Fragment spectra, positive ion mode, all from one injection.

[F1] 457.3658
57.0693[9] (C4H9+)
67.0551[10] (C5H7+)
69.0683[10]
81.0702[20] (C6H9+)
83.0858[9] (C6H11+)
91.0536[18] (C7H7+)
93.0701[15] (C7H9+)
95.0848[20] (C7H11+)
97.1013[8] (C7H13+)
105.0702[14] (C8H9+)
107.0862[17] (C8H11+)
109.1014[51] (C8H13+)
119.0859[28] (C9H11+)
121.1002[12]
123.1163[9] (C9H15+)
133.1010[24] (C10H13+)
135.1176[15] (C10H15+)
137.1308[7]
147.1130[7]
149.1321[11] (C11H17+)
161.1307[13]
163.1478[6] (C12H19+)
169.0975[8]
171.1161[8] (C13H15+)
177.0913[6] (C11H13O2+)
177.1241[7]
187.1482[7] (C14H19+)
189.1650[11]
191.1802[7] (C14H23+)
199.1484[8] (C15H19+)
217.1597[15] (C15H21O+)
217.1951[7] (C16H25+)
229.1586[7] (C16H21O+)
317.2492[28]
439.3524[13]
457.3675[100] (precursor)
Interpretation: Likely formula C30H48O3 ([M+H]+, ion C30H49O3+). Confidence 0.83. Retention 673 s.

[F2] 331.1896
53.0384[28] (C4H5+)
55.0551[73] (C4H7+)
65.0378[44] (C5H5+)
67.0557[100]
81.0707[55] (C6H9+)
83.0127[98] (C4H3O2+)
93.0696[68] (C7H9+)
95.0863[71] (C7H11+)
105.0703[33] (C8H9+)
109.0647[41] (C7H9O+)
117.0699[38] (C9H9+)
119.0858[96] (C9H11+)
123.1146[45]
133.0996[67]
143.0851[43] (C11H11+)
147.0804[38] (C10H11O+)
147.1155[41]
155.0864[25] (C12H11+)
160.0889[24] (C11H12O+•)
169.0981[39]
173.0962[70] (C12H13O+)
175.0744[25]
176.0805[29]
177.0575[30]
182.1087[34] (C14H14+•)
188.0854[33]
191.0708[50] (C11H11O3+)
197.1310[67]
199.1117[38] (C14H15O+)
201.1253[49]
213.1298[30]
213.1595[28]
214.1286[34]
224.1459[30]
225.1631[37] (C17H21+)
227.1443[56]
Interpretation: The ion is C20H27O4+. Confidence 0.91. Retention 674 s.

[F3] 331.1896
69.0699[17] (C5H9+)
71.0499[19] (C4H7O+)
77.0392[29] (C6H5+)
79.0525[20]
83.0126[100] (C4H3O2+)
91.0525[16]
93.0687[37]
95.0852[85] (C7H11+)
105.0700[29] (C8H9+)
107.0857[45] (C8H11+)
121.1024[31]
123.1139[14]
131.0837[14]
135.1166[36] (C10H15+)
137.0956[26] (C9H13O+)
142.0780[18] (C11H10+•)
144.0907[36]
147.1169[31] (C11H15+)
155.0868[18]
157.1003[28] (C12H13+)
160.0872[17]
171.1164[15] (C13H15+)
175.0754[17] (C11H11O2+)
177.0894[22]
183.0812[15] (C13H11O+)
185.0945[31]
189.0902[24] (C12H13O2+)
196.1252[27] (C15H16+•)
197.1308[20]
201.0921[38] (C13H13O2+)
213.0888[16]
216.1166[31]
225.1249[40]
227.1389[16]
257.1533[42] (C17H21O2+ loss of C3H6O2)
271.1439[16]
Interpretation: Likely formula C20H26O4 ([M+H]+, ion C20H27O4+). Confidence 0.78. Retention 678 s.
Ranked candidates for C20H26O4 [M+H]+: Jolkinolide B, CC1=C2C3OC34CCC3C(C)(C)CCCC3(C)C4C3OC23OC1=O (14%); none of these (86%)

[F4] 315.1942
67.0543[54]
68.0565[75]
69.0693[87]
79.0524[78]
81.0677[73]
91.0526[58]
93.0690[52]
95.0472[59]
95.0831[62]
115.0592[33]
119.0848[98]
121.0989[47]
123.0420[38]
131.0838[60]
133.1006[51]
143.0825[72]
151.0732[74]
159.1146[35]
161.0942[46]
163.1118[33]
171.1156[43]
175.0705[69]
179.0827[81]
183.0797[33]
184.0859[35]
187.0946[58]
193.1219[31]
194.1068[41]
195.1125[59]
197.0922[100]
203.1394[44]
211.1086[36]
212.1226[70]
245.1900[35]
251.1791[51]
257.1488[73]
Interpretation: The ion is C20H27O3+. Some main peaks are unassigned, so the spectrum may be mixed. Retention 672 s.

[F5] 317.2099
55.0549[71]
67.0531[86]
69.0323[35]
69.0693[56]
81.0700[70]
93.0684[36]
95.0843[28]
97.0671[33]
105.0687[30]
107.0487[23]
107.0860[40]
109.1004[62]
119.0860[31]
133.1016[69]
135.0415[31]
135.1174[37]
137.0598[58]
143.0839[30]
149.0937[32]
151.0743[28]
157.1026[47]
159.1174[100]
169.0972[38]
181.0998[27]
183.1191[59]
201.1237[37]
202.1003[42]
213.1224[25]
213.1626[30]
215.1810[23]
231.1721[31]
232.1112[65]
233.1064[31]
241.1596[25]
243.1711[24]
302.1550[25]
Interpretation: The ion is C20H29O3+. Retention 678 s.

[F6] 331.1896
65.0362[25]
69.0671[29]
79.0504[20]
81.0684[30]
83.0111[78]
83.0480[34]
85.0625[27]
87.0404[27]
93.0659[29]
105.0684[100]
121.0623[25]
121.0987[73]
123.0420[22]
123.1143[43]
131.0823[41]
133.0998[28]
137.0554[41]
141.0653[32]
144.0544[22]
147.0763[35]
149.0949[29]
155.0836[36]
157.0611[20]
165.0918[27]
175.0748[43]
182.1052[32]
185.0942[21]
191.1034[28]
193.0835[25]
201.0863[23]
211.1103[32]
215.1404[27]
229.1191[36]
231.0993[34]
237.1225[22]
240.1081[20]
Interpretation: Tentative composition C20H27O4+. Some main peaks are unassigned, so the spectrum may be mixed. Retention 675 s.

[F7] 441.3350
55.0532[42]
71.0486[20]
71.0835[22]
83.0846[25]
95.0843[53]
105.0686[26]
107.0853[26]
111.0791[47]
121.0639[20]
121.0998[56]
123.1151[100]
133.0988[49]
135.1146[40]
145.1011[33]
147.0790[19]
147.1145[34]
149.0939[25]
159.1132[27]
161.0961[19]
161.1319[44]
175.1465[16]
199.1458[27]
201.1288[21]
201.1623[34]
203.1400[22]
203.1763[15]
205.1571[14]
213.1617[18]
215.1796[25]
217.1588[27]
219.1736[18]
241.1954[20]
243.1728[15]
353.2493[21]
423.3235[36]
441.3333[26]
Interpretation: The ion is C29H45O3+. Retention 671 s.

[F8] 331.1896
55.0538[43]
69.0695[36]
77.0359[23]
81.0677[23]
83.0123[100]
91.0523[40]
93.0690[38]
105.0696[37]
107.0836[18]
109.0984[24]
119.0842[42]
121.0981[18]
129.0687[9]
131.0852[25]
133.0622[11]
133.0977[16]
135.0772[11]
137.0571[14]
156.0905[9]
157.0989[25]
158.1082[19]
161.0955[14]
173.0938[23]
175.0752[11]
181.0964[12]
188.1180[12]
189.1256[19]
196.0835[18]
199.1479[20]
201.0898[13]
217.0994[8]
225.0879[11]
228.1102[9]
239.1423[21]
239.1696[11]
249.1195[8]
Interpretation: The ion is C20H27O4+. Retention 672 s.

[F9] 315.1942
55.0542[52] (C4H7+)
69.0703[48] (C5H9+)
77.0383[45] (C6H5+)
79.0538[32] (C6H7+)
81.0705[79] (C6H9+)
83.0480[55]
83.0856[47] (C6H11+)
95.0852[48] (C7H11+)
97.0633[63]
105.0314[33]
109.0637[48]
109.1008[33] (C8H13+)
119.0858[44] (C9H11+)
121.1004[50] (C9H13+)
123.0420[33]
123.0795[58] (C8H11O+)
131.0853[41] (C10H11+)
143.0845[30]
147.1164[54] (C11H15+)
149.1293[35]
156.0928[25] (C12H12+•)
157.1007[100] (C12H13+)
163.0741[33]
167.0785[34]
179.0702[59] (C10H11O3+)
181.1013[24] (C14H13+)
185.0563[29]
185.0920[27]
187.1457[42]
207.1140[24]
213.1647[42] (C16H21+)
229.1217[37] (C15H17O2+ loss of C5H10O)
239.1412[31]
243.1348[30]
252.1513[25] (C18H20O+•)
264.1516[29] (C19H20O+•)
Interpretation: Likely formula C20H26O3 ([M+H]+, ion C20H27O3+). Confidence 0.84. Retention 679 s.
Ranked candidates for C20H26O3 [M+H]+: 4-Oxoretinoic acid, CC(C=CC1=C(C)C(=O)CCC1(C)C)=CC=CC(C)=CC(=O)O (16%); CC1(C)CCCC2(C)C3=C(CCC12)C(=O)C1=C(CC3)C(=O)OC1 (5%); none of these (79%)

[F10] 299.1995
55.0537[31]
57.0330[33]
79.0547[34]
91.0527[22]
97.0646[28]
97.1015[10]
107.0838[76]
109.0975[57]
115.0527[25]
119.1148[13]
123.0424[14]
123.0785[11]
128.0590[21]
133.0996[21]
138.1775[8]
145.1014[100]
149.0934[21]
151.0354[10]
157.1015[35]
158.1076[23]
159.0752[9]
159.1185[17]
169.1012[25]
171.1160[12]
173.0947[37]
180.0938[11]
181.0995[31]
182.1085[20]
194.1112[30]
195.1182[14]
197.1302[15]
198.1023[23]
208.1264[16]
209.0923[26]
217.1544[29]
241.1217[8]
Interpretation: The ion is C20H27O2+. Retention 679 s.

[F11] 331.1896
55.0535[15] (C4H7+)
57.0328[31] (C3H5O+)
69.0701[36] (C5H9+)
83.0131[100] (C4H3O2+)
83.0484[19] (C5H7O+)
105.0667[9]
107.0864[12] (C8H11+)
115.0530[10]
117.0702[14] (C9H9+)
119.0849[11] (C9H11+)
121.1114[8]
123.1178[9] (C9H15+)
131.0833[15]
133.1015[10] (C10H13+)
135.1164[10] (C10H15+)
137.0951[7]
142.0777[10]
143.0837[8]
145.0648[8] (C10H9O+)
156.0928[11] (C12H12+•)
157.0641[12] (C11H9O+)
158.0696[10]
159.0807[18] (C11H11O+)
159.1160[9] (C12H15+)
161.0597[14] (C10H9O2+)
170.1093[16] (C13H14+•)
173.0944[17]
173.1301[9]
174.0668[14] (C11H10O2+•)
179.0841[11]
184.0871[10]
201.1277[8] (C14H17O+)
207.1186[8]
209.1318[8] (C16H17+)
229.1225[11] (C15H17O2+)
237.1256[11]
Interpretation: Likely formula C20H26O4 ([M+H]+, ion C20H27O4+). Confidence 0.73. Retention 676 s.
Ranked candidates for C20H26O4 [M+H]+: CCc1oc(C(C)c2oc(CC)c(C)c(=O)c2C)c(C)c(=O)c1C (in silico) (7%); CCC(=O)C1=C(O)C(C)(CC=C(C)C)C2=C(C=CC(C)(C)O2)C1=O (6%); CC=C(C)C(=O)OC1CCC2Cc3occ(C)c3C3OCC23C1C (4%); none of these (83%)

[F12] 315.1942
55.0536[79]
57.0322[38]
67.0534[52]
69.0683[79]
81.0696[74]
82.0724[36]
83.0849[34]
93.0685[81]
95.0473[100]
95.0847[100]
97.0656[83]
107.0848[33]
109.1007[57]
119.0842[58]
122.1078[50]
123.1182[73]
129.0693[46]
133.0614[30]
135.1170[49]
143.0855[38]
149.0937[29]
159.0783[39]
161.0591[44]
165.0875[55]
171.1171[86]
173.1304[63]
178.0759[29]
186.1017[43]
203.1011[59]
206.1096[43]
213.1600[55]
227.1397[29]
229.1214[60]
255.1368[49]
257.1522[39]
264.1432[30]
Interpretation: The ion is C20H27O3+. Retention 677 s.

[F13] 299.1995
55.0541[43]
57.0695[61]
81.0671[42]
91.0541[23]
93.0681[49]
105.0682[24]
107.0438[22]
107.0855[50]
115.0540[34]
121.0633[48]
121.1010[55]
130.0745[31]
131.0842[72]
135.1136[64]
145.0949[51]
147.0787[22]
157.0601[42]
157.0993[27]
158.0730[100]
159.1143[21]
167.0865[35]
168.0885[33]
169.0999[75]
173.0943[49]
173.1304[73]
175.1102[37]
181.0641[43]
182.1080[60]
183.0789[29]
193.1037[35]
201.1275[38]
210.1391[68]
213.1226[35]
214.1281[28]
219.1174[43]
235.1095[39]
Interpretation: The ion is C20H27O2+. Retention 677 s.

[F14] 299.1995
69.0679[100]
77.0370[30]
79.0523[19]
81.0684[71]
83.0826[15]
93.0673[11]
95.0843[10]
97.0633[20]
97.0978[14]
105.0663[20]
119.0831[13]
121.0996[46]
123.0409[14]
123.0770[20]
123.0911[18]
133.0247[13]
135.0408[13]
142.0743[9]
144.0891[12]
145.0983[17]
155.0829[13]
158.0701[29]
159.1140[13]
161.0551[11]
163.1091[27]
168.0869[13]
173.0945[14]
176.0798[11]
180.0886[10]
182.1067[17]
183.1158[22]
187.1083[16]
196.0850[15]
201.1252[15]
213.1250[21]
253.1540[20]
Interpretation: The ion is C20H27O2+. A better scan would help confirm this. Some main peaks are unassigned, so the spectrum may be mixed. Retention 675 s.

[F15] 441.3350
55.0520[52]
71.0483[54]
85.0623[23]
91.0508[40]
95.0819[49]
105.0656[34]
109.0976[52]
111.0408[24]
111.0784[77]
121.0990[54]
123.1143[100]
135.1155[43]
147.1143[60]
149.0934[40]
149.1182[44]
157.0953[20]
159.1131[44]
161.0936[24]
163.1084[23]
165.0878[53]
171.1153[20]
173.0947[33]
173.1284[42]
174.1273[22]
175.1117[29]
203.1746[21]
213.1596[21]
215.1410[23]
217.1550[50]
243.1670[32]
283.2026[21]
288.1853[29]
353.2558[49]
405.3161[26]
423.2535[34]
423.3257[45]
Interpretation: Tentative composition C29H45O3+. Some main peaks are unassigned, so the spectrum may be mixed. Retention 675 s.

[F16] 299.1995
55.0181[25] (C3H3O+)
55.0539[36] (C4H7+)
67.0551[29] (C5H7+)
69.0334[80] (C4H5O+)
69.0701[32] (C5H9+)
79.0538[46] (C6H7+)
81.0704[100] (C6H9+)
93.0693[70] (C7H9+)
103.0560[13]
105.0703[52] (C8H9+)
105.0793[41]
107.0489[54] (C7H7O+)
107.0878[35]
109.1002[12]
119.0856[55] (C9H11+)
121.0645[55] (C8H9O+)
121.1016[40] (C9H13+)
123.0982[12]
123.1146[14]
133.1014[18] (C10H13+)
142.0770[21] (C11H10+•)
143.0860[41] (C11H11+)
154.0753[22]
155.0842[30]
157.1009[20] (C12H13+)
161.0925[29]
163.1129[23]
172.1231[26]
184.0877[22] (C13H12O+•)
187.1099[21]
187.1510[16]
195.1167[39] (C15H15+)
207.1142[16]
213.1267[25] (C15H17O+ loss of C5H10O)
223.1098[21]
257.1488[22]
Interpretation: Likely formula C20H26O2 ([M+H]+, ion C20H27O2+). Confidence 0.84. Retention 676 s.
Ranked candidates for C20H26O2 [M+H]+: Norethindrone, C#CC1(O)CCC2C3CCC4=CC(=O)CCC4C3CCC21C (15%); Hedychenone, CC1=CC(=O)C2C(C)(C)CCCC2(C)C1C=Cc1ccoc1 (4%); 4-oxoretinal, CC(C=CC=C(C)C=CC1=C(C)C(=O)CCC1(C)C)=CC=O (3%); none of these (78%)

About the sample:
Source: Sandwithia guyanensis
Mass spectrometer: 6520 Quadrupole Time-of-Flight LC/MS
Preparation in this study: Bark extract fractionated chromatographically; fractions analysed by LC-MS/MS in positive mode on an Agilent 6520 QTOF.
Sample metadata: fraction: F9; material: bark
Title: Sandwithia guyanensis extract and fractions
Keywords: Sandwithia, Euphorbiaceae
Repository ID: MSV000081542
